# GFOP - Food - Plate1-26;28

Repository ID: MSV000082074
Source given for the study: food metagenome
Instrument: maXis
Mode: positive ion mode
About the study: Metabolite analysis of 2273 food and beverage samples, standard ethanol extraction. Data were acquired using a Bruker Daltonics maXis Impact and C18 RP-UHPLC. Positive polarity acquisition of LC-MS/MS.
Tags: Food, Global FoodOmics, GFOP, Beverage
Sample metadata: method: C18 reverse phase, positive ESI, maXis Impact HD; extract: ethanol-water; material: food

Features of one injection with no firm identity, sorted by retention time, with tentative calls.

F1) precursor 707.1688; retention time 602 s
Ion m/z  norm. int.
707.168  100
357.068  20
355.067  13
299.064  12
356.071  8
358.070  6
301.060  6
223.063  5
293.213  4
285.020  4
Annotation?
Reads as siloxane background ion.

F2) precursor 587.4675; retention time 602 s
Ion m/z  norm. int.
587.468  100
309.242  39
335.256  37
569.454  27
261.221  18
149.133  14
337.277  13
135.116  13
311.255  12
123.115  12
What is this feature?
Tentative composition C37H63O5+.
Fragment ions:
- m/z 123.115 C9H15+
- m/z 135.116 C10H15+
- m/z 149.133 C11H17+
- m/z 261.221 C18H29O+
- m/z 309.242 C19H33O3+
- m/z 311.255 C19H35O3+
- m/z 335.256 C21H35O3+
- m/z 569.454 C37H61O4+ loss of H2O
- m/z 587.468 C37H63O5+ precursor

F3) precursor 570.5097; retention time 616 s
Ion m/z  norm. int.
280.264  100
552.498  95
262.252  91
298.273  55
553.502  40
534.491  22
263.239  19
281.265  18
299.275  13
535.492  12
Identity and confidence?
Likely formula C34H67NO5 ([M+H]+, ion C34H68NO5+).
Fragment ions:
- m/z 262.252 C18H32N+
- m/z 280.264 C18H34NO+
- m/z 298.273 C18H36NO2+
- m/z 552.498 C34H66NO4+ loss of H2O

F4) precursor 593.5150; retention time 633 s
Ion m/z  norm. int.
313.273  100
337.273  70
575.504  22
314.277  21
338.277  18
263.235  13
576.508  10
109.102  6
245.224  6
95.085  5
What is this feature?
Tentative composition C37H69O5+.
Fragment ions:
- m/z 95.085 C7H11+
- m/z 109.102 C8H13+
- m/z 245.224 C18H29+
- m/z 263.235 C18H31O+
- m/z 313.273 C19H37O3+
- m/z 337.273 C21H37O3+
- m/z 575.504 C37H67O4+ loss of H2O

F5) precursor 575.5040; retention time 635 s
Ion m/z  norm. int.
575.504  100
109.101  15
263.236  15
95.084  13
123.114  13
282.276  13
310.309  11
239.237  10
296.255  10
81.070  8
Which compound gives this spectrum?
Likely formula C37H68O5 ([M+H-H2O]+, ion C37H67O4+).
Fragment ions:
- m/z 81.070 C6H9+
- m/z 95.084 C7H11+
- m/z 109.101 C8H13+
- m/z 239.237 C16H31O+
- m/z 263.236 C18H31O+
- m/z 575.504 C37H67O4+ precursor

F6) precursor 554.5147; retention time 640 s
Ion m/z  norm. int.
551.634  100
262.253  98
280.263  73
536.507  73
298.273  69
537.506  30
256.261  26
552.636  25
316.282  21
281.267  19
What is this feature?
The ion is C34H68NO4+.
Fragment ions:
- m/z 256.261 C16H34NO+
- m/z 262.253 C18H32N+
- m/z 280.263 C18H34NO+
- m/z 298.273 C18H36NO2+
- m/z 316.282 C18H38NO3+

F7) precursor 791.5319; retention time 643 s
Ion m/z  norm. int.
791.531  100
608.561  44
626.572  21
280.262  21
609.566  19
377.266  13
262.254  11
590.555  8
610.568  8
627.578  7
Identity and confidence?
Tentative composition C45H77NO8P+. What was isolated is the M+1 isotope of that ion.

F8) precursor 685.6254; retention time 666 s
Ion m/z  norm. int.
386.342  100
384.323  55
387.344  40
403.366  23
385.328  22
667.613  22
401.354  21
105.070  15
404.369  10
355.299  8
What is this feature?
Tentative composition C44H81N2O3+.
Chance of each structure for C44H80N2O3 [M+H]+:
- 0.26 CCCCCCCCCCCCCCCCCC(=O)NCc1cccc(CNC(=O)CCCCCCCCCCC(O)CCCCCC)c1
- 0.74 something else
Fragment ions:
- m/z 105.070 C8H9+
- m/z 355.299 C25H39O+
- m/z 384.323 C26H42NO+
- m/z 386.342 C26H44NO+
- m/z 401.354 C26H45N2O+
- m/z 403.366 C26H47N2O+
- m/z 667.613 C44H79N2O2+ loss of H2O

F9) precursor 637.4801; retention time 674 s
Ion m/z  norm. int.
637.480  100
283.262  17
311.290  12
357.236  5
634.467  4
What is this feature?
Likely formula C39H66O5 ([M+Na]+, ion C39H66NaO5+).
Fragment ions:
- m/z 283.262 C18H35O2+
- m/z 311.290 C20H39O2+
- m/z 357.236 C21H34NaO3+
- m/z 637.480 C39H66NaO5+ precursor

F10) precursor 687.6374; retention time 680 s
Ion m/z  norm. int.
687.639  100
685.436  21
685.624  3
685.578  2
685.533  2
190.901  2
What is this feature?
The ion is C42H84N2NaO3+. Another ion of the same compound would help confirm this.

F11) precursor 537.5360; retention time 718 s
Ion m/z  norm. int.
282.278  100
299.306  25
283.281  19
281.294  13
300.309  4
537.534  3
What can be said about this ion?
[M+H]+ of C34H68N2O2; a weak lead is N-[2-(hexadecanoylamino)ethyl]hexadecanamide, CCCCCCCCCCCCCCCC(=O)NCCNC(=O)CCCCCCCCCCCCCCC or something close to it. Class: Fatty Acyls.
Chance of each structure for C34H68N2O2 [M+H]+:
- 0.68 N-[2-(hexadecanoylamino)ethyl]hexadecanamide, CCCCCCCCCCCCCCCC(=O)NCCNC(=O)CCCCCCCCCCCCCCC
- 0.32 something else
Fragment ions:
- m/z 281.294 C18H37N2+
- m/z 282.278 C18H36NO+
- m/z 299.306 C18H39N2O+
- m/z 537.534 C34H69N2O2+ precursor

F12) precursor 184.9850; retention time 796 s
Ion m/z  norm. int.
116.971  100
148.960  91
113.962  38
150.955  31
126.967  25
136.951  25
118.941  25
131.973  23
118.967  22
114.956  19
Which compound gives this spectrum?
Reads as inorganic or metal-containing ion.
